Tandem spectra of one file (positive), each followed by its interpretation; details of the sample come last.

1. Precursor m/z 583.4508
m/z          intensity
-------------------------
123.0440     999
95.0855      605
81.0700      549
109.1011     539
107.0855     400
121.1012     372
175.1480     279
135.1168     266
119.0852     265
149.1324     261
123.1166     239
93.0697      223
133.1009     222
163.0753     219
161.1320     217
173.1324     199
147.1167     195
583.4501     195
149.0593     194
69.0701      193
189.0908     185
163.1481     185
Ranked ion formulas (unconfirmed): C41H59O2+ 0.88. If C41H59O2+: main product ions: 189.0908 C12H13O2+, 175.1480 C13H19+, 173.1324 C13H17+, 163.1481 C12H19+, 163.0753 C10H11O2+, 161.1320 C12H17+, 149.1324 C11H17+, 149.0593 C9H9O2+, 147.1167 C11H15+, 135.1168 C10H15+, 133.1009 C10H13+, 123.1166 C9H15+, 123.0440 C7H7O2+, 121.1012 C9H13+, 119.0852 C9H11+, 109.1011 C8H13+, 107.0855 C8H11+, 95.0855 C7H11+, 93.0697 C7H9+, 81.0700 C6H9+, 69.0701 C5H9+. Elutes at 492 s.

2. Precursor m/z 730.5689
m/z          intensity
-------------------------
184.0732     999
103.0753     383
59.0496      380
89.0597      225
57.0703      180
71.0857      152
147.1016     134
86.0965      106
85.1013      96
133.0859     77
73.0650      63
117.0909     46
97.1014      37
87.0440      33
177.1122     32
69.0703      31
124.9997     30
By mass alone: 147.1016 C7H15O3+, 133.0859 C6H13O3+, 103.0753 C5H11O2+, 89.0597 C4H9O2+, 86.0965 C5H12N+, 85.1013 C6H13+, 73.0650 C4H9O+, 71.0857 C5H11+, 59.0496 C3H7O+, 57.0703 C4H9+. Commonly read as 89.0597 (polyethylene glycol unit), though other structures fit. Elutes at 496 s.

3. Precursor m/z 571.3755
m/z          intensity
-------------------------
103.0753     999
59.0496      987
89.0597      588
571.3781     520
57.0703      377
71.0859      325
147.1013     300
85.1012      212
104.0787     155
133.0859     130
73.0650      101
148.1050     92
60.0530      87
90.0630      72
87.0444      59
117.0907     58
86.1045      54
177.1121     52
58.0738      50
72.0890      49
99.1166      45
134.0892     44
By mass alone: 133.0859 C6H13O3+, 103.0753 C5H11O2+, 89.0597 C4H9O2+, 87.0444 C4H7O2+, 85.1012 C6H13+, 73.0650 C4H9O+, 71.0859 C5H11+, 59.0496 C3H7O+, 57.0703 C4H9+. Commonly read as 89.0597 (polyethylene glycol unit), though other structures fit. Ranked ion formulas (unconfirmed): C31H56O7P+ 0.47. Elutes at 459 s.

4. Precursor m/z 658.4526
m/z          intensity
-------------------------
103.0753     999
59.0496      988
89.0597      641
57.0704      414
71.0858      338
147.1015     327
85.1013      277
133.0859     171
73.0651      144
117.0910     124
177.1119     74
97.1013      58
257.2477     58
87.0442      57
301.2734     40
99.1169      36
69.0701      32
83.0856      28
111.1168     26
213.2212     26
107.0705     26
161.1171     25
Ranked ion formulas (unconfirmed): C35H64NO10+ 0.72. If right, neutral C35H60O10, [M+NH4]+. If C35H64NO10+: fragment formulas: 301.2734 C18H37O3+, 257.2477 C16H33O2+, 147.1015 C7H15O3+, 117.0910 C6H13O2+, 103.0753 C5H11O2+, 97.1013 C7H13+, 87.0442 C4H7O2+, 85.1013 C6H13+, 73.0651 C4H9O+, 71.0858 C5H11+, 59.0496 C3H7O+, 57.0704 C4H9+. Elutes at 455 s.

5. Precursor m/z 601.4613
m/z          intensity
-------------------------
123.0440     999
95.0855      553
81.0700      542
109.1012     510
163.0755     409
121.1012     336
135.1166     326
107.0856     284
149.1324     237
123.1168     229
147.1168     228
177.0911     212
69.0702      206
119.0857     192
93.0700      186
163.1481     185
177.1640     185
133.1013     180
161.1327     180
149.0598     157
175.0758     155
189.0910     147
Ranked ion formulas (unconfirmed): C41H61O3+ 0.75. If right, neutral C41H60O3, [M+H]+. If C41H61O3+: assigned ions: 189.0910 C12H13O2+, 177.1640 C13H21+, 177.0911 C11H13O2+, 175.0758 C11H11O2+, 163.1481 C12H19+, 163.0755 C10H11O2+, 161.1327 C12H17+, 149.1324 C11H17+, 149.0598 C9H9O2+, 147.1168 C11H15+, 135.1166 C10H15+, 133.1013 C10H13+, 123.1168 C9H15+, 123.0440 C7H7O2+, 121.1012 C9H13+, 119.0857 C9H11+, 109.1012 C8H13+, 107.0856 C8H11+, 95.0855 C7H11+, 93.0700 C7H9+, 81.0700 C6H9+, 69.0702 C5H9+. Elutes at 503 s.

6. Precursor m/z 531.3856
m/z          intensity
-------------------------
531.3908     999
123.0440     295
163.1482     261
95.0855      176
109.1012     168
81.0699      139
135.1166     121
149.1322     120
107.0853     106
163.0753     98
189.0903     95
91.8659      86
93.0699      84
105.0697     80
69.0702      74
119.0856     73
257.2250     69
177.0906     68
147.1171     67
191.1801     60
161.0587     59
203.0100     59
By mass alone: 163.1482 C12H19+, 149.1322 C11H17+, 147.1171 C11H15+, 135.1166 C10H15+, 123.0440 C7H7O2+, 119.0856 C9H11+, 109.1012 C8H13+, 107.0853 C8H11+, 105.0697 C8H9+, 95.0855 C7H11+, 93.0699 C7H9+, 81.0699 C6H9+, 69.0702 C5H9+. Ranked ion formulas (unconfirmed): C33H55O3S+ 0.19; C36H51O3+ 0.17. Elutes at 465 s.

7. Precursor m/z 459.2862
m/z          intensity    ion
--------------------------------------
155.0103     999
95.0855      387          C7H11+
81.0700      331          C6H9+
305.2841     325          C21H37O+ (C8H3NaO2 lost)
98.9842      324
109.1012     284          C8H13+
287.2732     175          C21H35+ (C8H5NaO3 lost)
67.0546      152          C5H7+
123.1169     135          C9H15+
135.1167     115          C10H15+
83.0857      115          C6H11+
121.1011     111          C9H13+
97.1013      105          C7H13+
69.0702      97           C5H9+
93.0700      75           C7H9+
161.1327     70           C12H17+
107.0854     66           C8H11+
133.1011     64           C10H13+
137.1322     63           C10H17+
149.1321     63           C11H17+
175.1478     58           C13H19+
189.1638     57           C14H21+
Best ion formula, uncertain: C29H40NaO3+. This ion alone may not settle the call. (p = 0.63). Elutes at 438 s.

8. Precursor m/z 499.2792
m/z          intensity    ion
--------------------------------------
499.2769     999          C24H45NaO7P+ (precursor)
379.3208     673
120.9660     652
195.0030     245          C3H9NaO6P+
81.0700      241          C6H9+
95.0853      179          C7H11+
109.1010     173          C8H13+
69.0702      172          C5H9+
83.0856      145          C6H11+
67.0546      145          C5H7+
439.3164     129
97.1013      124          C7H13+
55.0547      120          C4H7+
123.1169     84           C9H15+
121.1012     78           C9H13+
481.2676     77           C24H43NaO6P+ (H2O lost)
93.0701      74           C7H9+
91.8641      72
397.2702     71
234.2957     60
176.9923     57           C3H7NaO5P+
203.0229     57
Best ion formula, uncertain: C24H45NaO7P+. (p = 0.51). Elutes at 440 s.

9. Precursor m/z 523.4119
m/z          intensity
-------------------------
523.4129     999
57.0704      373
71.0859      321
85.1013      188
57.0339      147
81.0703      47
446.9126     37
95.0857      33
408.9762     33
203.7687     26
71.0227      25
Ranked ion formulas (unconfirmed): C28H60O6P+ 0.61; C30H55N2O5+ 0.19; C33H56NaO3+ 0.15. If right, neutral C28H59O6P, [M+H]+. If C28H60O6P+: peaks explained: 95.0857 C7H11+, 85.1013 C6H13+, 81.0703 C6H9+, 71.0859 C5H11+, 57.0704 C4H9+, 57.0339 C3H5O+. Elutes at 484 s.

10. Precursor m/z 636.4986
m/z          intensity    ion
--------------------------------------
123.0440     999          C7H7O2+
95.0854      500          C7H11+
109.1013     444          C8H13+
81.0700      426          C6H9+
163.0755     320          C10H11O2+
107.0855     282          C8H11+
123.1165     277          C9H15+
121.1012     240          C9H13+
149.1325     228          C11H17+
93.0699      191          C7H9+
133.1012     176          C10H13+
119.0854     166          C9H11+
163.1484     144          C12H19+
135.1168     143          C10H15+
67.0546      137          C5H7+
177.0905     124          C11H13O2+
149.0598     121          C9H9O2+
105.0697     118          C8H9+
161.1319     115          C12H17+
137.0596     115          C8H9O2+
69.0702      103          C5H9+
159.1169     99           C12H15+
Best ion formula, uncertain: C41H66NO4+. Likely class: Prenol lipids. (p = 0.87). Elutes at 529 s.

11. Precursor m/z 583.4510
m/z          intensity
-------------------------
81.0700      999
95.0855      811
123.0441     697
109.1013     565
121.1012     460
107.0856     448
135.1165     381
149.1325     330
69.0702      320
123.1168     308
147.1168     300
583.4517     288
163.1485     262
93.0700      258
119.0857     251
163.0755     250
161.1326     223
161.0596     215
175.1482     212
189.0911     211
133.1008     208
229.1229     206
Ranked ion formulas (unconfirmed): C41H59O2+ 0.89. If C41H59O2+: main product ions: 229.1229 C15H17O2+, 189.0911 C12H13O2+, 175.1482 C13H19+, 163.1485 C12H19+, 163.0755 C10H11O2+, 161.1326 C12H17+, 161.0596 C10H9O2+, 149.1325 C11H17+, 147.1168 C11H15+, 135.1165 C10H15+, 133.1008 C10H13+, 123.1168 C9H15+, 123.0441 C7H7O2+, 121.1012 C9H13+, 119.0857 C9H11+, 109.1013 C8H13+, 107.0856 C8H11+, 95.0855 C7H11+, 93.0700 C7H9+, 81.0700 C6H9+, 69.0702 C5H9+. Elutes at 515 s.

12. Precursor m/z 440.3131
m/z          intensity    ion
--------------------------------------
340.3208     999
283.2629     707          C18H35O2+ (C8H8NNaO lost)
440.3171     315          C26H43NNaO3+ (precursor)
89.0598      309
102.0913     223          C5H12NO+
62.0604      222          C2H8NO+
57.0703      187          C4H9+
133.0858     162
300.2884     155          C18H38NO2+ (C8H5NaO lost)
71.0858      138          C5H11+
85.0284      129          C4H5O2+
85.0649      117          C5H9O+
90.0629      80
123.1165     79           C9H15+
85.1013      74           C6H13+
240.1521     74
84.0809      69           C5H10N+
241.1539     66
83.0858      58           C6H11+
134.0891     57
423.3571     51
239.1492     47
Likely formula C26H43NO3 ([M+Na]+, ion C26H43NNaO3+). This ion alone may not settle the call. (p = 0.82). Elutes at 439 s.

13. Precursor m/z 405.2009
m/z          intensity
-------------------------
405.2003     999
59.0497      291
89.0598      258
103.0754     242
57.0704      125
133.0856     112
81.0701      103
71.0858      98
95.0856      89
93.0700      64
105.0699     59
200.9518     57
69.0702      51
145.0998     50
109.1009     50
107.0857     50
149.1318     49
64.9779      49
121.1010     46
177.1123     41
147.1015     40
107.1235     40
By mass alone: 149.1318 C11H17+, 147.1015 C7H15O3+, 121.1010 C9H13+, 109.1009 C8H13+, 107.0857 C8H11+, 105.0699 C8H9+, 103.0754 C5H11O2+, 95.0856 C7H11+, 93.0700 C7H9+, 89.0598 C4H9O2+, 81.0701 C6H9+, 71.0858 C5H11+, 69.0702 C5H9+, 59.0497 C3H7O+, 57.0704 C4H9+. Commonly read as 89.0598 (polyethylene glycol unit), though other structures fit. Ranked ion formulas (unconfirmed): C17H35NaO7P+ 0.14. Elutes at 447 s.

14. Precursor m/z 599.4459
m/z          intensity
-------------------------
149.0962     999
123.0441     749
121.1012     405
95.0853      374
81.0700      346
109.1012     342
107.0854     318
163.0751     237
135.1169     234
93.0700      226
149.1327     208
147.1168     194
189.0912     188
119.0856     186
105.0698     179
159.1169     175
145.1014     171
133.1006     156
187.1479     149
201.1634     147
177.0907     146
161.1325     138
Ranked ion formulas (unconfirmed): C41H59O3+ 0.78. If right, neutral C41H58O3, [M+H]+. If C41H59O3+: assigned ions: 201.1634 C15H21+, 189.0912 C12H13O2+, 187.1479 C14H19+, 177.0907 C11H13O2+, 163.0751 C10H11O2+, 161.1325 C12H17+, 159.1169 C12H15+, 149.1327 C11H17+, 149.0962 C10H13O+, 147.1168 C11H15+, 145.1014 C11H13+, 135.1169 C10H15+, 133.1006 C10H13+, 123.0441 C7H7O2+, 121.1012 C9H13+, 119.0856 C9H11+, 109.1012 C8H13+, 107.0854 C8H11+, 105.0698 C8H9+, 95.0853 C7H11+, 93.0700 C7H9+, 81.0700 C6H9+. Elutes at 516 s.

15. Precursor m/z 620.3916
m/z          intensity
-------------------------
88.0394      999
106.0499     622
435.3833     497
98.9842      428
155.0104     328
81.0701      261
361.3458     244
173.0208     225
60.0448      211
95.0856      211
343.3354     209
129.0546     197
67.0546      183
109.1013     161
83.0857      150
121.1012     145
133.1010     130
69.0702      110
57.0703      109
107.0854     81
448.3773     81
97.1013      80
Ranked ion formulas (unconfirmed): C31H59NO9P+ 0.75. If right, neutral C31H58NO9P, [M+H]+. If C31H59NO9P+: peaks explained: 448.3773 C28H50NO3+, 435.3833 C28H51O3+, 361.3458 C25H45O+, 343.3354 C25H43+, 173.0208 C3H10O6P+, 155.0104 C3H8O5P+, 133.1010 C10H13+, 129.0546 C6H9O3+, 121.1012 C9H13+, 109.1013 C8H13+, 107.0854 C8H11+, 106.0499 C3H8NO3+, 98.9842 H4O4P+, 97.1013 C7H13+, 95.0856 C7H11+, 88.0394 C3H6NO2+, 83.0857 C6H11+, 81.0701 C6H9+, 69.0702 C5H9+, 67.0546 C5H7+, 60.0448 C2H6NO+, 57.0703 C4H9+. Elutes at 498 s.

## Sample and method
Source given for the study: environmental samples
Mass spectrometer: Q Exactive
Preparation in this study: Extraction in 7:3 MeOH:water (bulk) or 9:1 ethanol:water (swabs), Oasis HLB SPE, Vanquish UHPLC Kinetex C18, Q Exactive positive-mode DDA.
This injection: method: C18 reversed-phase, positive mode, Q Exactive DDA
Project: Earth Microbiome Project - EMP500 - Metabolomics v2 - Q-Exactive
